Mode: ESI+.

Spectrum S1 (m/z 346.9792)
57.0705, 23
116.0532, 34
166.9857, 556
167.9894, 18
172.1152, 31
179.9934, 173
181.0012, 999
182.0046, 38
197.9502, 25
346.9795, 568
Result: Formula candidates: C8H10N2NaO8P2+ (score 0.08, explains 86%). Elutes at 2142 s.

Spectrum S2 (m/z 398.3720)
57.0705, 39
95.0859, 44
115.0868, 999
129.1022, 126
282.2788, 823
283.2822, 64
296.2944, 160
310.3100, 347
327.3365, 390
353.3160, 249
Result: Mass differences fit C2H7N to 353.3160. Fragments with one fitting formula: 129.1022 C6H13N2O+, 115.0868 C5H11N2O+. Elutes at 2194 s.

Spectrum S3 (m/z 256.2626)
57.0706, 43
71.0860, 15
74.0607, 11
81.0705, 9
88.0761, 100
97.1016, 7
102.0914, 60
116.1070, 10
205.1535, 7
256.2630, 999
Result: Likely Palmitamide, CCCCCCCCCCCCCCCC(N)=O or a close isomer (C16H33NO, [M+H]+). Estimated probability 0.85. Elutes at 2216 s.
Ranked candidates for C16H33NO [M+H]+: Palmitamide, CCCCCCCCCCCCCCCC(N)=O 0.85; none of these 0.15
Peaks: 57.0706 C4H9+ (C12H25NO lost); 71.0860 C5H11+ (C11H23NO lost); 74.0607 C3H8NO+ (C13H26 lost); 81.0705 C6H9+ (C10H25NO lost); 88.0761 C4H10NO+ (C12H24 lost); 97.1016 C7H13+ (C9H21NO lost); 102.0914 C5H12NO+ (C11H22 lost); 116.1070 C6H14NO+ (C10H20 lost); 256.2630 C16H34NO+ (precursor)

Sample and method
Source given for the study: environmental samples
Study design: MetFish uses in situ chemical derivatization and extraction to profile exo-metabolites in hypersaline samples. Fluids from a hydraulically fractured well were sampled at several time points and derivatized for carbonyl, carboxylic acid or hydroxyl groups.
Method: carboxylic derivatization
Project: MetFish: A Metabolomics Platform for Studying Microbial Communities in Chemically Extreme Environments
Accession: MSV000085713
